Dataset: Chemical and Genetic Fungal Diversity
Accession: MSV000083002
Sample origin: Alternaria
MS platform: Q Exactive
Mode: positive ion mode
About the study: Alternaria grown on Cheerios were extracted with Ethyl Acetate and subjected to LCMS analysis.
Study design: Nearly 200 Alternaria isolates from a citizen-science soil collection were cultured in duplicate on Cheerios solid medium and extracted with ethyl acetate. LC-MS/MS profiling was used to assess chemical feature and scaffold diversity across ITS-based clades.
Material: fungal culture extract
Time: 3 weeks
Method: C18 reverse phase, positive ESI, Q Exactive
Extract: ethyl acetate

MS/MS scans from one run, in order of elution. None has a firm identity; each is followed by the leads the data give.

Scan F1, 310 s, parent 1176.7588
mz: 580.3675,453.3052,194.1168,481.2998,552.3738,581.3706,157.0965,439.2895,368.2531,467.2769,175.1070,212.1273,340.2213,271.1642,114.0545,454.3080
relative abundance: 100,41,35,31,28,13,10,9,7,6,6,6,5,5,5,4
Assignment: Composition C58H102N11O14+; not identified further. This ion alone may not settle the call. Some main peaks are unassigned, so the spectrum may be mixed.

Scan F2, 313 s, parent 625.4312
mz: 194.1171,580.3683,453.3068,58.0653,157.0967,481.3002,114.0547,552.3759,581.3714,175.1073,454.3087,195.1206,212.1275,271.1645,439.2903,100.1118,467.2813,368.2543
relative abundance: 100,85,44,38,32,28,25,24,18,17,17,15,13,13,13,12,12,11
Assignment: Low-mass fragments fit 157.0967 C7H13N2O2+, 114.0547 C5H8NO2+, 100.1118 C6H14N+, 58.0653 C3H8N+.

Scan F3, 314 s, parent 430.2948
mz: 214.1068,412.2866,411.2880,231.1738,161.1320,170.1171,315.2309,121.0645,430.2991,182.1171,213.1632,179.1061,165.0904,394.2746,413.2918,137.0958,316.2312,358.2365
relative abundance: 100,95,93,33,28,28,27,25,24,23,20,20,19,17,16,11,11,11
annotation: C10H16NO4+,-,-,C16H23O+,C12H17+,C9H16NO2+,C21H31O2+,C8H9O+,C26H40NO4+ precursor,C10H16NO2+,C16H21+,C11H15O2+,C10H13O2+,-,-,C9H13O+,-,C22H32NO3+ (C4H8O lost)
Assignment: [M+H]+ of C26H39NO4; best candidate, uncertain: CCC(C)c1c(O)c(C(=O)C2C3C(C)CC(C)CC3C=CC2C2(C)OC2C)c(O)n1C.
Structure candidates for C26H39NO4 [M+H]+, most likely first: CCC(C)c1c(O)c(C(=O)C2C3C(C)CC(C)CC3C=CC2C2(C)OC2C)c(O)n1C 53%; C=C(C(C)O)C1C=CC2CC(C)CC(C)C2C1C(O)=C1C(=O)C(C(C)CC)N(C)C1=O 6%; CC1=CC2CC(C)CC(C)C2C(C(=O)C2=C(O)C(C(C)C)N(C)C2=O)C1C1(C)OC1C 5%; CC(C)CC1C(=O)C(=C(O)C2C3C(C)CC(C)CC3C=CC2C2(C)OC2C)C(=O)N1C 3%; other 33%

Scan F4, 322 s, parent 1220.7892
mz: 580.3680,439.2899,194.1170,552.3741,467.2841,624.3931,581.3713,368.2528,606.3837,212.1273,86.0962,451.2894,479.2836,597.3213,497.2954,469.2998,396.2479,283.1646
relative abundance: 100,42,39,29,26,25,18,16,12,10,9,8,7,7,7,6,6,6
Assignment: Low-mass fragments fit 86.0962 C5H12N+.

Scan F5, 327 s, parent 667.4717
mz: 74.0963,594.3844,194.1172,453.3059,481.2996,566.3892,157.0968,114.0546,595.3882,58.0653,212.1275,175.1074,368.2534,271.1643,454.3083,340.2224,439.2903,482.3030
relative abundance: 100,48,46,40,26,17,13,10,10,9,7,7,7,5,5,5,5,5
annotation: C4H12N+,C30H52N5O7+ (C4H11N lost),C11H16NO2+,C23H41N4O5+,C24H41N4O6+,C29H52N5O6+,C7H13N2O2+,C5H8NO2+,-,C3H8N+,C11H18NO3+,C7H15N2O3+,C19H34N3O4+,C13H23N2O4+,-,C17H30N3O4+,C22H39N4O5+,-
Assignment: Best ion formula, uncertain: C34H63N6O7+.

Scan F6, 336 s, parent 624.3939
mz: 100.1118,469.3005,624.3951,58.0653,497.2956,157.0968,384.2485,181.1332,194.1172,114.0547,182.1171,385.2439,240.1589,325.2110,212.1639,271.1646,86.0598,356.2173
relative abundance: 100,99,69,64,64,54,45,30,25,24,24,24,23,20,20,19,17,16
annotation: C6H14N+,C23H41N4O6+,C31H54N5O8+ precursor,C3H8N+,C24H41N4O7+,C7H13N2O2+,C19H34N3O5+,C10H17N2O+,C11H16NO2+,C5H8NO2+,C10H16NO2+,C18H33N4O5+,C13H22NO3+,C17H29N2O4+,C12H22NO2+,C13H23N2O4+,C4H8NO+,C17H30N3O5+
Assignment: [M+H]+ of C31H53N5O8; a weak lead is CCC(C)C1NC(=O)C2CCCN2C(=O)C(CC(C)(C)O)OC(=O)CCNC(=O)C(C)N(C)C(=O)C(C(C)CC)N(C)C1=O or something close to it. Class: Peptidomimetics.

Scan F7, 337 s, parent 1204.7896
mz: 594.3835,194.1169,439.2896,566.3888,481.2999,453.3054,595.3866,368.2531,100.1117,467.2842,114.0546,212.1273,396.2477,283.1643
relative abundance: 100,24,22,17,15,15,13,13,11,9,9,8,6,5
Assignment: Best ion formula, uncertain: C60H106N11O14+. This ion alone may not settle the call. Some main peaks are unassigned, so the spectrum may be mixed.

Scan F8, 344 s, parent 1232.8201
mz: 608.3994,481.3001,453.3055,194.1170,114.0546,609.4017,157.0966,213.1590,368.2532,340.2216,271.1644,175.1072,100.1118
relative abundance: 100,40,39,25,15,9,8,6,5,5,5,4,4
annotation: -,-,-,C11H16NO2+,C5H8NO2+,-,C7H13N2O2+,C11H21N2O2+,C19H34N3O4+,C17H30N3O4+,C13H23N2O4+,C7H15N2O3+,C6H14N+
Assignment: Composition C62H110N11O14+; not identified further. This ion alone may not settle the call.

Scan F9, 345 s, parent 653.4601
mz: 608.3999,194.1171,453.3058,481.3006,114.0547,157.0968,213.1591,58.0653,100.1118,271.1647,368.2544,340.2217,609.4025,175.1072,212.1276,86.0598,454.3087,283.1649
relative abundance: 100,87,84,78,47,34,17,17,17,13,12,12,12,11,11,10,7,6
annotation: C31H54N5O7+ (C2H7N lost),C11H16NO2+,C23H41N4O5+,C24H41N4O6+,C5H8NO2+,C7H13N2O2+,C11H21N2O2+,C3H8N+,C6H14N+,C13H23N2O4+,C19H34N3O4+,C17H30N3O4+,-,C7H15N2O3+,C11H18NO3+,C4H8NO+,-,-
Assignment: Best ion formula, uncertain: C33H61N6O7+.

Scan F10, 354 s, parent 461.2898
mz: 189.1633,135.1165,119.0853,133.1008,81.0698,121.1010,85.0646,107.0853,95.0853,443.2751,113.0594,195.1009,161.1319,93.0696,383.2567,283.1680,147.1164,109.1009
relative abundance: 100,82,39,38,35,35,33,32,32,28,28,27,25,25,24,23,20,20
annotation: C14H21+,C10H15+,C9H11+,C10H13+,C6H9+,C9H13+,C5H9O+,C8H11+,C7H11+,-,C6H9O2+,C11H15O3+,C12H17+,C7H9+,C25H35O3+ (C2H6O3 lost),C19H23O2+,C11H15+,C8H13+
Assignment: Ion C27H41O6+, likely [M+H]+ of C27H40O6; structure open.

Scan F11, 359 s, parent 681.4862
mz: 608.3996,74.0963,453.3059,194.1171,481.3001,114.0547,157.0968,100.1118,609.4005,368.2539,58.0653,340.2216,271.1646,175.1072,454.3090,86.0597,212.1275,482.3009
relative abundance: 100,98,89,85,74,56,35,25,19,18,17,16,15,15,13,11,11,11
annotation: C31H54N5O7+ (C4H11N lost),C4H12N+,C23H41N4O5+,C11H16NO2+,C24H41N4O6+,C5H8NO2+,C7H13N2O2+,C6H14N+,-,C19H34N3O4+,C3H8N+,C17H30N3O4+,C13H23N2O4+,C7H15N2O3+,-,C4H8NO+,C11H18NO3+,-
Assignment: Best ion formula, uncertain: C35H65N6O7+.

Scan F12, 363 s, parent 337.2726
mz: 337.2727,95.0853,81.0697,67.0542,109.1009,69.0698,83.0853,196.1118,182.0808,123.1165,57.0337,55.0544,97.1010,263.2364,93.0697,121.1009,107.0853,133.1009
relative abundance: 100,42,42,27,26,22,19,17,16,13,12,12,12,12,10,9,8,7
annotation: C21H37O3+ precursor,C7H11+,C6H9+,C5H7+,C8H13+,C5H9+,C6H11+,-,-,C9H15+,C3H5O+,C4H7+,C7H13+,C18H31O+ (C3H6O2 lost),C7H9+,C9H13+,C8H11+,C10H13+
Assignment: A weak lead: MG 18:2, C21H38O4, [M+H-H2O]+.

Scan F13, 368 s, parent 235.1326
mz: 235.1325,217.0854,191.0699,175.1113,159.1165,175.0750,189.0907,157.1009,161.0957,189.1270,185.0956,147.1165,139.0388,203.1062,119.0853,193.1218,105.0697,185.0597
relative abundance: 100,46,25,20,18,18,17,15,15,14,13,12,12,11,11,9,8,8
annotation: C14H19O3+ precursor,-,C11H11O3+ (C3H8 lost),C12H15O+ (C2H4O2 lost),C12H15+ (C2H4O3 lost),C11H11O2+ (C3H8O lost),C12H13O2+ (C2H6O lost),C12H13+ (C2H6O3 lost),C11H13O+ (C3H6O2 lost),C13H17O+ (CH2O2 lost),C13H13O+ (CH6O2 lost),C11H15+ (C3H4O3 lost),C7H7O3+ (C7H12 lost),C13H15O2+ (CH4O lost),C9H11+,C12H17O2+ (C2H2O lost),C8H9+,-
Assignment: Ion C14H19O3+, likely [M+H]+ of C14H18O3; structure open. Class: Pyrans.
Structure candidates for C14H18O3 [M+H]+, most likely first: Phomenin B, CC=C(C)C=C(C)c1cc(OC)c(C)c(=O)o1 28%; CC=C(C)C=C(C)c1oc(=O)cc(OC)c1C 14%; CCC=C(C)C=Cc1cc(OC)c(C)c(=O)o1 4%; other 54%

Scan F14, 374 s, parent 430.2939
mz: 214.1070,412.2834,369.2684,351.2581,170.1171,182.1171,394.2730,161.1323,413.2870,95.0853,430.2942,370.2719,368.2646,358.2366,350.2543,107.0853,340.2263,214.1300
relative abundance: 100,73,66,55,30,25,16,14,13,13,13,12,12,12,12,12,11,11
annotation: C10H16NO4+,C26H38NO3+ (H2O lost),-,-,C9H16NO2+,C10H16NO2+,C26H36NO2+ (2 H2O lost),C12H17+,-,C7H11+,C26H40NO4+ precursor,-,-,C22H32NO3+ (C4H8O lost),-,C8H11+,C22H30NO2+ (C4H10O2 lost),-
Assignment: [M+H]+ of C26H39NO4; best candidate, uncertain: CCC(C)c1c(O)c(C(=O)C2C3C(C)CC(C)CC3C=CC2C2(C)OC2C)c(O)n1C. A better scan would help confirm this.
Structure candidates for C26H39NO4 [M+H]+, most likely first: CCC(C)c1c(O)c(C(=O)C2C3C(C)CC(C)CC3C=CC2C2(C)OC2C)c(O)n1C 70%; C=C(C(C)O)C1C=CC2CC(C)CC(C)C2C1C(O)=C1C(=O)C(C(C)CC)N(C)C1=O 6%; CC1=CC2CC(C)CC(C)C2C(C(=O)C2=C(O)C(C(C)C)N(C)C2=O)C1C1(C)OC1C 5%; CC(C)CC1C(=O)C(=C(O)C2C3C(C)CC(C)CC3C=CC2C2(C)OC2C)C(=O)N1C 3%; other 16%

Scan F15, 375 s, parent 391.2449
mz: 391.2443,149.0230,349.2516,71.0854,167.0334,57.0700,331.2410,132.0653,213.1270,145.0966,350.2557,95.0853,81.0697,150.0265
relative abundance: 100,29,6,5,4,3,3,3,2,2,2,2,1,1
annotation: C21H36NaO5+ precursor,C8H5O3+,-,C5H11+,C8H7O4+,C4H9+,-,-,C15H17O+,-,-,C7H11+,C6H9+,-
Assignment: Ion C21H36NaO5+, likely [M+Na]+ of C21H36O5; structure open.

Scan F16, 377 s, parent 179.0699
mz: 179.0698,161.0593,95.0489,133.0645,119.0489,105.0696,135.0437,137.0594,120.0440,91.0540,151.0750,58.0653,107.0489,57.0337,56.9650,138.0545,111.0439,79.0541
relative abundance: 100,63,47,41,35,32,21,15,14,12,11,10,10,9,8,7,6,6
annotation: C10H11O3+ precursor,C10H9O2+ (H2O lost),C6H7O+ (C4H4O2 lost),C9H9O+ (CH2O2 lost),C8H7O+ (C2H4O2 lost),C8H9+ (C2H2O3 lost),C8H7O2+ (C2H4O lost),C8H9O2+ (C2H2O lost),-,C7H7+ (C3H4O3 lost),C9H11O2+ (CO lost),-,C7H7O+ (C3H4O2 lost),C3H5O+,-,-,C6H7O2+ (C4H4O lost),C6H7+
Assignment: Ion C10H11O3+, likely [M+H]+ of C10H10O3; structure open.

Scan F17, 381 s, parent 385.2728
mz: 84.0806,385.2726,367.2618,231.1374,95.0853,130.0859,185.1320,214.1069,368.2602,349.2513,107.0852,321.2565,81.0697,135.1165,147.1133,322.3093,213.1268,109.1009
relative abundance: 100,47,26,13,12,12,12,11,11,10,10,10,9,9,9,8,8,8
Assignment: Neutral losses: H2O to 367.2618, 2 H2O to 349.2513, CH2O2 + H2O to 321.2565. Low-mass fragments fit 135.1165 C10H15+, 130.0859 C6H12NO2+, 109.1009 C8H13+, 107.0852 C8H11+, 95.0853 C7H11+, 84.0806 C5H10N+, 81.0697 C6H9+. Often a marker: 84.0806 (lysine or pipecolate immonium); isomers are possible.

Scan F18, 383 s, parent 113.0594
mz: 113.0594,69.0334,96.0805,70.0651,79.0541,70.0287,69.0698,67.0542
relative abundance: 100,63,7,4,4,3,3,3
annotation: C6H9O2+ precursor,C4H5O+ (C2H4O lost),-,-,-,-,C5H9+ (CO2 lost),C5H7+ (CH2O2 lost)
Assignment: [M+H-H2O]+ of C6H10O3; best candidate, uncertain: (Hydroxyethyl)methacrylate, C=C(C)C(=O)OCCO.
Structure candidates for C6H10O3 [M+H-H2O]+, most likely first: (Hydroxyethyl)methacrylate, C=C(C)C(=O)OCCO 67%; other 33%

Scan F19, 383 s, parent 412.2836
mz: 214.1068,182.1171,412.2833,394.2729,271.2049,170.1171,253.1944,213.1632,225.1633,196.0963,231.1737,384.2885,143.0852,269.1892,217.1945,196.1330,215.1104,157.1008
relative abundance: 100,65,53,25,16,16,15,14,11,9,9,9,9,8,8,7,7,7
annotation: -,C10H16NO2+,C26H38NO3+ precursor,C26H36NO2+ (H2O lost),C19H27O+,C9H16NO2+,C19H25+,C16H21+,C17H21+,C10H14NO3+,C16H23O+,C25H38NO2+ (CO lost),C11H11+,C19H25O+,C16H25+,C11H18NO2+,-,C12H13+
Assignment: Composition C26H38NO3+; not identified further. Class: Prenol lipids.

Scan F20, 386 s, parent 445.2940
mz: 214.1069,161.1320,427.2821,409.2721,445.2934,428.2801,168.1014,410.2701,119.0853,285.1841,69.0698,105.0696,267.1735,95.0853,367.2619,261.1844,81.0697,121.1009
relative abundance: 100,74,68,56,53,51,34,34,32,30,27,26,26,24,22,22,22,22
annotation: -,C12H17+,C27H39O4+ (H2O lost),C27H37O3+ (2 H2O lost),C27H41O5+ precursor,-,-,-,C9H11+,C19H25O2+,C5H9+,C8H9+,C19H23O+,C7H11+,C25H35O2+ (C2H6O3 lost),C17H25O2+,C6H9+,C9H13+
Assignment: Ion C27H41O5+, likely [M+H]+ of C27H40O5; structure open.

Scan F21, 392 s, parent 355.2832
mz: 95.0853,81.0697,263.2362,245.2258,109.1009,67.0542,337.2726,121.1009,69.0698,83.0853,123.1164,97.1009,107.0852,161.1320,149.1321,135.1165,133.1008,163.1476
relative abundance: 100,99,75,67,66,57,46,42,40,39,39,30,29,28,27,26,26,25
annotation: C7H11+,C6H9+,C18H31O+ (C3H8O3 lost),C18H29+,C8H13+,C5H7+,C21H37O3+ (H2O lost),C9H13+,C5H9+,C6H11+,C9H15+,C7H13+,C8H11+,C12H17+,C11H17+,C10H15+,C10H13+,C12H19+
Assignment: Ion C21H39O4+, likely [M+H]+ of C21H38O4; structure open.

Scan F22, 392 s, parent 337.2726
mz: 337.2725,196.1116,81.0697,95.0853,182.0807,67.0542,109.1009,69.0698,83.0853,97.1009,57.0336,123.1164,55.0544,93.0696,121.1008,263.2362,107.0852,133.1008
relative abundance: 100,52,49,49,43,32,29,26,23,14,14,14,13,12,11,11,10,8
annotation: C21H37O3+ precursor,-,C6H9+,C7H11+,-,C5H7+,C8H13+,C5H9+,C6H11+,C7H13+,C3H5O+,C9H15+,C4H7+,C7H9+,C9H13+,C18H31O+ (C3H6O2 lost),C8H11+,C10H13+
Assignment: Composition C21H37O3+; not identified further.

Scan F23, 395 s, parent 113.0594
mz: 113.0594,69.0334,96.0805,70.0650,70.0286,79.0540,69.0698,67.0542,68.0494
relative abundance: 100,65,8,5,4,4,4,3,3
annotation: C6H9O2+ precursor,C4H5O+ (C2H4O lost),-,-,-,-,C5H9+ (CO2 lost),C5H7+ (CH2O2 lost),-
Assignment: [M+H-H2O]+ of C6H10O3; best candidate, uncertain: (Hydroxyethyl)methacrylate, C=C(C)C(=O)OCCO.
Structure candidates for C6H10O3 [M+H-H2O]+, most likely first: (Hydroxyethyl)methacrylate, C=C(C)C(=O)OCCO 67%; other 33%

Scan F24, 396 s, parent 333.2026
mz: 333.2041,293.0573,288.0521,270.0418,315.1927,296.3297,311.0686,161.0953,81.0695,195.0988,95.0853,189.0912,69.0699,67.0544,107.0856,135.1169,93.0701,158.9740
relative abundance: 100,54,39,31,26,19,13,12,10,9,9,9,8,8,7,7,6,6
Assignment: Best ion formula, uncertain: C18H30NaO4+.

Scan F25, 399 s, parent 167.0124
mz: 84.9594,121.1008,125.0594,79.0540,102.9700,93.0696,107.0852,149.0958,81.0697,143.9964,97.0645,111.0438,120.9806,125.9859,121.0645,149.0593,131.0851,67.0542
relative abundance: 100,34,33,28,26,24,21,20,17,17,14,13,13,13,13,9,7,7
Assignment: Probably not a sample metabolite as such: calcium adduct ion, CaC5H7N2O2+. A better scan would help confirm this.
